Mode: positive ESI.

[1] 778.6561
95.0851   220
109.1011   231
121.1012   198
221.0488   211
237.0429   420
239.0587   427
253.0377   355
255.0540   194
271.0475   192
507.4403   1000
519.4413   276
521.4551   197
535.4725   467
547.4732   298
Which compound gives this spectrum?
Low-mass fragments fit 121.1012 C9H13+, 109.1011 C8H13+, 95.0851 C7H11+. Eluted at 26.3 min.

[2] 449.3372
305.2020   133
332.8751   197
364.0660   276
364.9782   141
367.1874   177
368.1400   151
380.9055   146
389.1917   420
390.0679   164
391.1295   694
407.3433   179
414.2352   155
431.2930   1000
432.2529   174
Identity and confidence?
Ion formula probably C26H45N2O4+. A better scan would help confirm this. Much of the strong signal is not assigned to this ion. Eluted at 26.6 min.

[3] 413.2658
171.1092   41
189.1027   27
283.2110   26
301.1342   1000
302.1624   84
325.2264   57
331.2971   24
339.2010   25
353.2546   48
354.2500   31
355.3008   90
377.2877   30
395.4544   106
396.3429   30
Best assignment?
Ion formula probably C24H38NaO4+. Eluted at 27.0 min.

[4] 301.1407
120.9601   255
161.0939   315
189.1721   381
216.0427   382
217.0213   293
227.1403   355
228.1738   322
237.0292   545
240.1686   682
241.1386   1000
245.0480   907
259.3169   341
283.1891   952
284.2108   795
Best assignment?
Ion formula probably C16H22NaO4+. A better scan would help confirm this. Much of the strong signal is not assigned to this ion. Eluted at 26.4 min.

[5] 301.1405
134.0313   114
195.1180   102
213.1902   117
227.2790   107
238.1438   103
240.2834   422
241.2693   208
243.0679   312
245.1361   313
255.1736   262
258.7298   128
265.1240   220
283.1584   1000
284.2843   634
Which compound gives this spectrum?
Ion formula probably C16H22NaO4+. A better scan would help confirm this. Much of the strong signal is not assigned to this ion. Eluted at 26.1 min.

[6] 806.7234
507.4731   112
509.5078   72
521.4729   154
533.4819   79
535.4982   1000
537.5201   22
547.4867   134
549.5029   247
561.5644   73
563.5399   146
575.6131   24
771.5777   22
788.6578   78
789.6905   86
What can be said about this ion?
Ion formula probably C50H96NO6+. Eluted at 27.0 min.

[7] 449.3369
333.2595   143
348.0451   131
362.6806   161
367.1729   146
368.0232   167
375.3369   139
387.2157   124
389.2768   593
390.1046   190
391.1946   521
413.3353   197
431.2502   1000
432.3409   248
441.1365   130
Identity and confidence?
Ion formula probably C26H45N2O4+. A better scan would help confirm this. Much of the strong signal is not assigned to this ion. Eluted at 27.1 min.

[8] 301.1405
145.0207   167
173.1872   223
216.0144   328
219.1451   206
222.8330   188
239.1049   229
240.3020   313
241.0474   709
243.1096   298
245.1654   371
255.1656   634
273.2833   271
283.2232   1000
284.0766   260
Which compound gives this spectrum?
Ion formula probably C16H22NaO4+. A better scan would help confirm this. Much of the strong signal is not assigned to this ion. Eluted at 26.3 min.

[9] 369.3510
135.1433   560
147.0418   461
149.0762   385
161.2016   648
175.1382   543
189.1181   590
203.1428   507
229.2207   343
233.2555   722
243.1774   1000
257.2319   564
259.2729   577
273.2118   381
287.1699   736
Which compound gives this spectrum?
Ion formula C27H45+; adduct and structure open. A better scan would help confirm this. Much of the strong signal is not assigned to this ion. Eluted at 26.3 min.

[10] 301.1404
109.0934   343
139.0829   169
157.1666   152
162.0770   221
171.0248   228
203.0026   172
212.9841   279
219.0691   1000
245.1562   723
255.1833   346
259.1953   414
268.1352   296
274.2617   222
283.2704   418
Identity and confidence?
Ion formula probably C16H22NaO4+. This ion alone may not settle the call. Eluted at 26.9 min.

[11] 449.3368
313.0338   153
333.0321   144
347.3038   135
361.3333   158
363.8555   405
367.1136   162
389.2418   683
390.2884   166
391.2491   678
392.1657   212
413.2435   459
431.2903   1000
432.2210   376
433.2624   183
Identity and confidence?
Ion formula probably C26H45N2O4+. A better scan would help confirm this. Much of the strong signal is not assigned to this ion. Eluted at 26.8 min.

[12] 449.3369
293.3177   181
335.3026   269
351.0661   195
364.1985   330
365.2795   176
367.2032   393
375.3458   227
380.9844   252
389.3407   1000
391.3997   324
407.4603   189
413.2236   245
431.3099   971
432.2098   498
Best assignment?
Ion formula probably C26H45N2O4+. Much of the strong signal is not assigned to this ion. Eluted at 26.2 min.

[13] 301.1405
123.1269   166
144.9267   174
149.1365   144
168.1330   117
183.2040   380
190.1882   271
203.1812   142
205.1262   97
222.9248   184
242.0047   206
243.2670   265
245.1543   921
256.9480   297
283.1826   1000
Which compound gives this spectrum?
Ion formula C16H22NaO4+; adduct and structure open. This ion alone may not settle the call. Eluted at 26.7 min.

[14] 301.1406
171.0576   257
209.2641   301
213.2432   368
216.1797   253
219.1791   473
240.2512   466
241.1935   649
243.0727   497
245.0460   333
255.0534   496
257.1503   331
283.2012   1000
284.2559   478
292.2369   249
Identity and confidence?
Ion formula C16H22NaO4+; adduct and structure open. This ion alone may not settle the call. Much of the strong signal is not assigned to this ion. Eluted at 26.6 min.

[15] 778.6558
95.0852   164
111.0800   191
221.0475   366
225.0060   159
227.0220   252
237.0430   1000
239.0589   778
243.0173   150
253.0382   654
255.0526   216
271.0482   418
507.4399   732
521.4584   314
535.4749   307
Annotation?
Low-mass fragments fit 111.0800 C7H11O+, 95.0852 C7H11+. Eluted at 26.9 min.

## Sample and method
Instrument: LTQ Velos ETD
Run type: blank
Method: LC-MS/MS lipidomics, positive mode
Title: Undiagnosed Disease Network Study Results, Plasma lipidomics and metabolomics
